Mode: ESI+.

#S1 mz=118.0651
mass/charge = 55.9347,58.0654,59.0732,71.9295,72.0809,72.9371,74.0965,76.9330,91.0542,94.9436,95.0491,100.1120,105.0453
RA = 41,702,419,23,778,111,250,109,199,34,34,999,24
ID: Composition C8H8N+; not identified further. Some main peaks are unassigned, so the spectrum may be mixed.

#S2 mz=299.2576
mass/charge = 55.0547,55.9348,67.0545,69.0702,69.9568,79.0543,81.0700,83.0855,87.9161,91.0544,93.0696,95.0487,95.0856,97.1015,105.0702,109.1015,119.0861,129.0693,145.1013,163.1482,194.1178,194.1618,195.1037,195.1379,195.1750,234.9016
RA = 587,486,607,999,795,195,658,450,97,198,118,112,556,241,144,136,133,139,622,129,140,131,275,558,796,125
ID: Ion C18H35O3+, likely [M+H]+ of C18H34O3; structure open.
Peak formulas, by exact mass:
- 55.0547 = C4H7+
- 67.0545 = C5H7+
- 69.0702 = C5H9+
- 79.0543 = C6H7+
- 81.0700 = C6H9+
- 83.0855 = C6H11+
- 91.0544 = C7H7+
- 93.0696 = C7H9+
- 95.0487 = C6H7O+
- 95.0856 = C7H11+
- 97.1015 = C7H13+
- 105.0702 = C8H9+ (C10H26O3 lost)
- 109.1015 = C8H13+ (C10H22O3 lost)
- 119.0861 = C9H11+ (C9H24O3 lost)
- 145.1013 = C11H13+ (C7H22O3 lost)
- 163.1482 = C12H19+ (C6H16O3 lost)
- 195.1750 = C13H23O+ (C5H12O2 lost)

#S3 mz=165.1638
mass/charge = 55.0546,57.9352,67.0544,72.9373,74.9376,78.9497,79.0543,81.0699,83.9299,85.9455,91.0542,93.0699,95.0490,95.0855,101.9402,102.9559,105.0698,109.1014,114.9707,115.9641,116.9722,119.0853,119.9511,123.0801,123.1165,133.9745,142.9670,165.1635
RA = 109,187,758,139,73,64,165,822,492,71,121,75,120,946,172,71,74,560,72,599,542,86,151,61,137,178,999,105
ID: Composition C12H21+; not identified further.

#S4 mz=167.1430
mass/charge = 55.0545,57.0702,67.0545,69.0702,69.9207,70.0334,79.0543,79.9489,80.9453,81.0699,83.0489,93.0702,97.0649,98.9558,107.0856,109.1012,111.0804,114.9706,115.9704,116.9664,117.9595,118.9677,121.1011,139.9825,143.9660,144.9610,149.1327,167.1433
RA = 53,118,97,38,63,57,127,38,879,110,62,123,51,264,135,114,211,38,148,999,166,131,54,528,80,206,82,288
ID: Tentative composition C11H19O+. Some main peaks are unassigned, so the spectrum may be mixed.

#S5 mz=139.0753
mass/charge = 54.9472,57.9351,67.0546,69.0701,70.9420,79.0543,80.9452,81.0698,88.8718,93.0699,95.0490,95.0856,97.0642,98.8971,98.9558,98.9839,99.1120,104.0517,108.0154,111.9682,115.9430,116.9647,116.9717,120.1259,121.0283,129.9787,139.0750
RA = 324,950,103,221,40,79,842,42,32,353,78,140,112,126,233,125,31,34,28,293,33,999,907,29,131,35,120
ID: Ion C8H11O2+, likely [M+H]+ of C8H10O2; structure open. Some main peaks are unassigned, so the spectrum may be mixed.

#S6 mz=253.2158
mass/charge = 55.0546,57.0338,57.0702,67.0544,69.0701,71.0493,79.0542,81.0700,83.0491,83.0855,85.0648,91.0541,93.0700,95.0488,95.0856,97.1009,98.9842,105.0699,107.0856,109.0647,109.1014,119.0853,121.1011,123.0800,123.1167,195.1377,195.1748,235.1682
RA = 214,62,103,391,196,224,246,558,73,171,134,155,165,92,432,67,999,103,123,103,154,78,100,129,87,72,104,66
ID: Composition C16H29O2+; not identified further.
Peak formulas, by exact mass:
- 55.0546 = C4H7+ (C12H22O2 lost)
- 57.0338 = C3H5O+ (C13H24O lost)
- 57.0702 = C4H9+ (C12H20O2 lost)
- 67.0544 = C5H7+ (C11H22O2 lost)
- 69.0701 = C5H9+ (C11H20O2 lost)
- 71.0493 = C4H7O+ (C12H22O lost)
- 79.0542 = C6H7+ (C10H22O2 lost)
- 81.0700 = C6H9+ (C10H20O2 lost)
- 83.0491 = C5H7O+ (C11H22O lost)
- 83.0855 = C6H11+ (C10H18O2 lost)
- 85.0648 = C5H9O+ (C11H20O lost)
- 91.0541 = C7H7+ (C9H22O2 lost)
- 93.0700 = C7H9+ (C9H20O2 lost)
- 95.0488 = C6H7O+ (C10H22O lost)
- 95.0856 = C7H11+ (C9H18O2 lost)
- 97.1009 = C7H13+ (C9H16O2 lost)
- 105.0699 = C8H9+ (C8H20O2 lost)
- 107.0856 = C8H11+ (C8H18O2 lost)
- 109.0647 = C7H9O+ (C9H20O lost)
- 109.1014 = C8H13+ (C8H16O2 lost)
- 119.0853 = C9H11+ (C7H18O2 lost)
- 121.1011 = C9H13+ (C7H16O2 lost)
- 123.0800 = C8H11O+ (C8H18O lost)
- 123.1167 = C9H15+ (C7H14O2 lost)
- 195.1377 = C12H19O2+ (C4H10 lost)
- 195.1748 = C13H23O+ (C3H6O lost)

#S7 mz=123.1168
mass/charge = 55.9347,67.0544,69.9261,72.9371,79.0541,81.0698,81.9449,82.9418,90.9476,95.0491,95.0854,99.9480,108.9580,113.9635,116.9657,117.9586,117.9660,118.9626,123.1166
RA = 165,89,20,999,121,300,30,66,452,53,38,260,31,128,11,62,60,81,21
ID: Tentative composition C9H15+. This spectrum alone may not be enough to confirm it. Some main peaks are unassigned, so the spectrum may be mixed.

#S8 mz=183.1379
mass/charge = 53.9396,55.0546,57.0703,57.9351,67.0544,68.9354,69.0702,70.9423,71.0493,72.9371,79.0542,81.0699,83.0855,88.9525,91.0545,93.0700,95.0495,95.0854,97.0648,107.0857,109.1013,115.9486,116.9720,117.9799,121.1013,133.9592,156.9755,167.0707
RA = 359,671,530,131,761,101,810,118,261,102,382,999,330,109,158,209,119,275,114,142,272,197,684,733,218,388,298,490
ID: Ion C11H19O2+, likely [M+H]+ of C11H18O2; structure open.
Structure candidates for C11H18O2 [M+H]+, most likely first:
- 0.34 Isobornyl formate, CC1(C)C2CCC1(C)C(OC=O)C2
- 0.06 2-methyl-4-(4-methylpentyl)-2H-furan-5-one, CC(C)CCCC1=CC(C)OC1=O
- 0.06 4-hexyl-2-methyl-2H-furan-5-one, CCCCCCC1=CC(C)OC1=O
- 0.54 not listed
Peak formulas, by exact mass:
- 55.0546 = C4H7+ (C7H12O2 lost)
- 57.0703 = C4H9+ (C7H10O2 lost)
- 67.0544 = C5H7+ (C6H12O2 lost)
- 69.0702 = C5H9+ (C6H10O2 lost)
- 71.0493 = C4H7O+ (C7H12O lost)
- 79.0542 = C6H7+ (C5H12O2 lost)
- 81.0699 = C6H9+ (C5H10O2 lost)
- 83.0855 = C6H11+ (C5H8O2 lost)
- 91.0545 = C7H7+ (C4H12O2 lost)
- 93.0700 = C7H9+ (C4H10O2 lost)
- 95.0495 = C6H7O+ (C5H12O lost)
- 95.0854 = C7H11+ (C4H8O2 lost)
- 97.0648 = C6H9O+ (C5H10O lost)
- 107.0857 = C8H11+ (C3H8O2 lost)
- 109.1013 = C8H13+ (C3H6O2 lost)
- 121.1013 = C9H13+ (C2H6O2 lost)

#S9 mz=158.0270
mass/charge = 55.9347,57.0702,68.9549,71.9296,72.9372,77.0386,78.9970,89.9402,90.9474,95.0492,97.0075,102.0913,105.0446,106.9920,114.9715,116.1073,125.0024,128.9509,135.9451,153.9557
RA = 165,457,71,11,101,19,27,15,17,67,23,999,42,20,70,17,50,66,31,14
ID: Tentative composition C6H8NO2S+. This spectrum alone may not be enough to confirm it. Some main peaks are unassigned, so the spectrum may be mixed.

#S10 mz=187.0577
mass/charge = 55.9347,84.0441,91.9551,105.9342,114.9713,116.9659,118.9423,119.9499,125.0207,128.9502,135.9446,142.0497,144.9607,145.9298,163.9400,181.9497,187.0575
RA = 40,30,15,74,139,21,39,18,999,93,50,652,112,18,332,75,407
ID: Tentative composition C6H12NaO5+. This spectrum alone may not be enough to confirm it.

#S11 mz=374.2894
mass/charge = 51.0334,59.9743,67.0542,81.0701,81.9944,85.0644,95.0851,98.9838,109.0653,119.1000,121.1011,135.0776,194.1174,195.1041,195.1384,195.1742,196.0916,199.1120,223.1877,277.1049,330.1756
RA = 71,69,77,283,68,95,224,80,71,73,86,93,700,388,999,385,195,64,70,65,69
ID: Tentative composition C20H40NO5+. This spectrum alone may not be enough to confirm it.
Peak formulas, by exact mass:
- 67.0542 = C5H7+
- 81.0701 = C6H9+
- 85.0644 = C5H9O+
- 95.0851 = C7H11+
- 109.0653 = C7H9O+
- 121.1011 = C9H13+
- 194.1174 = C11H16NO2+ (C9H24O3 lost)
- 195.1384 = C12H19O2+ (C8H21NO3 lost)
- 195.1742 = C13H23O+ (C7H17NO4 lost)
- 199.1120 = C14H15O+ (C6H25NO4 lost)

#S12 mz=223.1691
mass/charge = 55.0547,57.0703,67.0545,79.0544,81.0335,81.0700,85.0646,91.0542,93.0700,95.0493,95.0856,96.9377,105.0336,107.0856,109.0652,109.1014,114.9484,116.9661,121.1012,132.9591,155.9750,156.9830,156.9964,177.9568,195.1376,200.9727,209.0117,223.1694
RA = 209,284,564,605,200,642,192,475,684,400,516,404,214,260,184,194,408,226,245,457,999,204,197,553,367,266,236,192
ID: Ion C14H23O2+, likely [M+H]+ of C14H22O2; structure open.
Peak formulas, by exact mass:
- 55.0547 = C4H7+ (C10H16O2 lost)
- 57.0703 = C4H9+ (C10H14O2 lost)
- 67.0545 = C5H7+ (C9H16O2 lost)
- 79.0544 = C6H7+ (C8H16O2 lost)
- 81.0335 = C5H5O+ (C9H18O lost)
- 81.0700 = C6H9+ (C8H14O2 lost)
- 85.0646 = C5H9O+ (C9H14O lost)
- 91.0542 = C7H7+ (C7H16O2 lost)
- 93.0700 = C7H9+ (C7H14O2 lost)
- 95.0493 = C6H7O+ (C8H16O lost)
- 95.0856 = C7H11+ (C7H12O2 lost)
- 105.0336 = C7H5O+ (C7H18O lost)
- 107.0856 = C8H11+ (C6H12O2 lost)
- 109.0652 = C7H9O+ (C7H14O lost)
- 109.1014 = C8H13+ (C6H10O2 lost)
- 121.1012 = C9H13+ (C5H10O2 lost)
- 195.1376 = C12H19O2+ (C2H4 lost)
- 223.1694 = C14H23O2+ (precursor)

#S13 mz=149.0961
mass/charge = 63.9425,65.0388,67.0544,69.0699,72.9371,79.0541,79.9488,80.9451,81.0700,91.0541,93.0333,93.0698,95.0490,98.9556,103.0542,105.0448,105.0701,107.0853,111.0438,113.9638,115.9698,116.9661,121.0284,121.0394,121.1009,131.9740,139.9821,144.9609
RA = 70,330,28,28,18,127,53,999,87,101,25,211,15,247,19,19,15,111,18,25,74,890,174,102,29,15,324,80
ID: Tentative composition C10H13O+. Some main peaks are unassigned, so the spectrum may be mixed.

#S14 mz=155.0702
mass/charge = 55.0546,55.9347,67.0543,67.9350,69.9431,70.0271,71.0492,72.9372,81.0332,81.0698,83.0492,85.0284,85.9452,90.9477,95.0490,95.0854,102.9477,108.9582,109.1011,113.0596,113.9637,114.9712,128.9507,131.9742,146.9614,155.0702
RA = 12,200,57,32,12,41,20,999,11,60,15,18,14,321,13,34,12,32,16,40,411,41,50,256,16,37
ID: Composition C8H11O3+; not identified further. Some main peaks are unassigned, so the spectrum may be mixed.

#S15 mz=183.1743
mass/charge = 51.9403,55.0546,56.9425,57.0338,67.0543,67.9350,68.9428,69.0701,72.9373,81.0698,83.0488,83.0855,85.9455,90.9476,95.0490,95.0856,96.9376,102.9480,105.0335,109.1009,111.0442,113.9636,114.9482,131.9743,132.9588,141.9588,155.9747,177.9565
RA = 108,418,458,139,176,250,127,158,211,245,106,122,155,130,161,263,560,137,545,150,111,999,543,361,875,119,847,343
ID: Ion C12H23O+, likely [M+H]+ of C12H22O; structure open. Some main peaks are unassigned, so the spectrum may be mixed.

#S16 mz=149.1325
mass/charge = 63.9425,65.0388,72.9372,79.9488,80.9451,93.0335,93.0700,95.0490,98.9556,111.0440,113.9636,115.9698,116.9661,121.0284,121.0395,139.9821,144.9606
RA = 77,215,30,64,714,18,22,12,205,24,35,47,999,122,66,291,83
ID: Tentative composition C11H17+. This spectrum alone may not be enough to confirm it. Some main peaks are unassigned, so the spectrum may be mixed.

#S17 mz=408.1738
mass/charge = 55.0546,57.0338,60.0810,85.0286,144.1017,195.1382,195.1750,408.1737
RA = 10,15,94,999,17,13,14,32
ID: Candidate ion formulas, none certain: C23H26N3O2S+ (100% of fragment height). If right, neutral C23H25N3O2S, [M+H]+. Assuming C23H26N3O2S+: peaks explained: 85.0286 C4H5O2+, 60.0810 C3H10N+. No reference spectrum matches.

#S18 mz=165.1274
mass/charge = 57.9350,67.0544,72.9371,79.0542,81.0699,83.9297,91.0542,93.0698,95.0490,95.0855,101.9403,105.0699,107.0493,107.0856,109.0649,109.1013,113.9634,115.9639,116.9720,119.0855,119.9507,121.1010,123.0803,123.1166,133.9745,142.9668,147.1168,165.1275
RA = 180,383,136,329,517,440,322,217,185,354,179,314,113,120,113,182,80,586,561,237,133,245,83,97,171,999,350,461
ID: Tentative composition C11H17O+.
Peak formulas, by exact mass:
- 67.0544 = C5H7+ (C6H10O lost)
- 79.0542 = C6H7+ (C5H10O lost)
- 81.0699 = C6H9+ (C5H8O lost)
- 91.0542 = C7H7+ (C4H10O lost)
- 93.0698 = C7H9+ (C4H8O lost)
- 95.0490 = C6H7O+ (C5H10 lost)
- 95.0855 = C7H11+ (C4H6O lost)
- 105.0699 = C8H9+ (C3H8O lost)
- 107.0493 = C7H7O+ (C4H10 lost)
- 107.0856 = C8H11+ (C3H6O lost)
- 109.0649 = C7H9O+ (C4H8 lost)
- 109.1013 = C8H13+ (C3H4O lost)
- 119.0855 = C9H11+ (C2H6O lost)
- 121.1010 = C9H13+ (C2H4O lost)
- 123.0803 = C8H11O+ (C3H6 lost)
- 123.1166 = C9H15+ (C2H2O lost)
- 147.1168 = C11H15+ (H2O lost)
- 165.1275 = C11H17O+ (precursor)

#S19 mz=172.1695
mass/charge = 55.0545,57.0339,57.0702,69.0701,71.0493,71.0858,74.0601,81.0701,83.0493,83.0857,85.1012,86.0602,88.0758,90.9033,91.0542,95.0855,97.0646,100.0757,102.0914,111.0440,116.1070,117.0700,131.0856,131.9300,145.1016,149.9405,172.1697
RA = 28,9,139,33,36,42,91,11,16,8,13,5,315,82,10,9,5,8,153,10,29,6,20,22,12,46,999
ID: [M+H]+ of C10H21NO, probably Decanamide, CCCCCCCCCC(N)=O. Class: Fatty Acyls.
Structure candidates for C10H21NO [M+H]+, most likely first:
- 0.72 Decanamide, CCCCCCCCCC(N)=O
- 0.28 not listed
Peak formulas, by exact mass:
- 55.0545 = C4H7+ (C6H15NO lost)
- 57.0702 = C4H9+ (*CCCC)
- 69.0701 = C5H9+ (C5H13NO lost)
- 71.0493 = C4H7O+ (C6H15N lost)
- 71.0858 = C5H11+ (*CCCCC)
- 74.0601 = C3H8NO+ (C7H14 lost)
- 83.0493 = C5H7O+ (C5H15N lost)
- 85.1012 = C6H13+ (*CCCCCC)
- 88.0758 = C4H10NO+ (*CCCC(N)=O)
- 102.0914 = C5H12NO+ (*CCCCC(N)=O)
- 116.1070 = C6H14NO+ (*CCCCCC(N)=O)
- 172.1697 = C10H22NO+ (precursor)
